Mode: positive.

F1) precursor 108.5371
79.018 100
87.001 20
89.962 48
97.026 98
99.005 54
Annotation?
Likely inorganic or metal-containing ion. This scan alone may not settle the call. (p = 0.78). RT 117 s.

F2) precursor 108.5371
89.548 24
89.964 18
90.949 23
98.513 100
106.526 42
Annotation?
Likely inorganic or metal-containing ion. This scan alone may not settle the call. (p = 0.78). RT 120 s.

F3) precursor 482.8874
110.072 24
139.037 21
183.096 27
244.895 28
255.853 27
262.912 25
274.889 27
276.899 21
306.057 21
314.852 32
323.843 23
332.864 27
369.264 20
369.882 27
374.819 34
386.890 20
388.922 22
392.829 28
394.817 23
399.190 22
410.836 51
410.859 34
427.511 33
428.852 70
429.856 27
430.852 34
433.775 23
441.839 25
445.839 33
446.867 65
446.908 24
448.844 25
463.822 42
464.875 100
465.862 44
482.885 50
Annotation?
Precursor loses NH3 to 465.862, H2O to 464.875, 2 H2O to 446.867, 3 H2O to 428.852. RT 113 s.

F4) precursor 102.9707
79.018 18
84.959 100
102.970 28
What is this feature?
Likely inorganic or metal-containing ion. This scan alone may not settle the call. (p = 0.78). RT 126 s.

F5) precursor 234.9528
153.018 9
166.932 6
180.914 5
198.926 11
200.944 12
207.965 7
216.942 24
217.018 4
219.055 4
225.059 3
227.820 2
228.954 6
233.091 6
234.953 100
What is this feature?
Likely inorganic or metal-containing ion. This scan alone may not settle the call. (p = 0.78). RT 117 s.

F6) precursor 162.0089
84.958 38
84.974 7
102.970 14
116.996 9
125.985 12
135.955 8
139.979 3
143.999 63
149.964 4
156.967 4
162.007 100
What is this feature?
Likely inorganic or metal-containing ion. (p = 0.80). RT 114 s.

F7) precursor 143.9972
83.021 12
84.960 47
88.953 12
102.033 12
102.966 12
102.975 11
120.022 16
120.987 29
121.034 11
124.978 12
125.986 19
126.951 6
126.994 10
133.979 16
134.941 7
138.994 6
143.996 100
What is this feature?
Likely inorganic or metal-containing ion. This scan alone may not settle the call. (p = 0.76). RT 125 s.

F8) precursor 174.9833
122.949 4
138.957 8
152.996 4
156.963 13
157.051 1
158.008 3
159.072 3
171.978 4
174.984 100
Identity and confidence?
Likely inorganic or metal-containing ion. This scan alone may not settle the call. (p = 0.75). RT 130 s.

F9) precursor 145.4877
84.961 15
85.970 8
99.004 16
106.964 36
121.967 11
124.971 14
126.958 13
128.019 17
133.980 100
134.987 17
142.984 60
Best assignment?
Likely inorganic or metal-containing ion. (p = 0.80). RT 130 s.

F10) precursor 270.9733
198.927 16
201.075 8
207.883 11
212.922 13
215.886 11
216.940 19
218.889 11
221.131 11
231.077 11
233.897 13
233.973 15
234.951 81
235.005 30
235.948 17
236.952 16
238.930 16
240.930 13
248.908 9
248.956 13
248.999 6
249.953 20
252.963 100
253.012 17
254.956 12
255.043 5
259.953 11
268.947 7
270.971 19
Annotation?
Precursor loses H2O to 252.963, 2 H2O to 234.951, 3 H2O to 216.940. RT 110 s.

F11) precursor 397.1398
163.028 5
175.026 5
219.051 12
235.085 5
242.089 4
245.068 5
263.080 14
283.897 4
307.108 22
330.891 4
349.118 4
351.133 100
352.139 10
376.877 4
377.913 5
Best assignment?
Candidate ion formulas, none certain: C21H21N2O6+, score 0.74. If right, neutral C21H20N2O6, [M+H]+. If C21H21N2O6+: fragments: 351.133 C20H19N2O4+, 349.118 C20H17N2O4+, 307.108 C18H15N2O3+. Precursor loses CH2O2 to 351.133. RT 121 s.

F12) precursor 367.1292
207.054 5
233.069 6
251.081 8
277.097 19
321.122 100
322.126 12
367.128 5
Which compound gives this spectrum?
Candidate ion formulas, none certain: C20H19N2O5+, score 0.84. If right, neutral C20H18N2O5, [M+H]+. If C20H19N2O5+: fragment formulas: 321.122 C19H17N2O3+, 277.097 C17H13N2O2+, 251.081 C15H11N2O2+, 233.069 C15H9N2O+, 207.054 C13H7N2O+. Precursor loses CH2O2 to 321.122. RT 126 s.

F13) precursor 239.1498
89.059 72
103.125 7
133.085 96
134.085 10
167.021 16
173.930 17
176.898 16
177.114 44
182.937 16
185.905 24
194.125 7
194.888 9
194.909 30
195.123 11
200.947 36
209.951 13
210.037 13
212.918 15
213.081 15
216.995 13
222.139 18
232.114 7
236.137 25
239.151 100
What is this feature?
Composition C10H23O6+; not identified further. This scan alone may not settle the call. RT 108 s.

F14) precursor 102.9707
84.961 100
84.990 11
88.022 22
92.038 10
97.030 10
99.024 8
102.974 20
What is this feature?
Likely inorganic or metal-containing ion. This scan alone may not settle the call. (p = 0.76). RT 124 s.

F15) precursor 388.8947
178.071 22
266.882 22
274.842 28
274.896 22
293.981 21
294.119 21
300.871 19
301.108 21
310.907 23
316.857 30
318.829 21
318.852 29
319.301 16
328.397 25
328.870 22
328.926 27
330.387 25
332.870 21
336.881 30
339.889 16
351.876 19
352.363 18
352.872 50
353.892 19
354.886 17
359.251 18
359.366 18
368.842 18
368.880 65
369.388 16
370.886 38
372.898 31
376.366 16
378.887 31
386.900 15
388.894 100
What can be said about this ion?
Precursor loses H2O to 370.886, 2 H2O to 352.872. RT 107 s.

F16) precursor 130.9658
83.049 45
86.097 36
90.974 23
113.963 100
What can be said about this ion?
Likely inorganic or metal-containing ion. This scan alone may not settle the call. (p = 0.72). RT 108 s.

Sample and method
Source: Homo sapiens
MS platform: maXis
Material: facial skin swab
Clinical group: healthy
Method: C18 reverse phase, ESI positive, maXis
Extract: ethanol-water 1:1
Study: Shiseido skin samples
Accession: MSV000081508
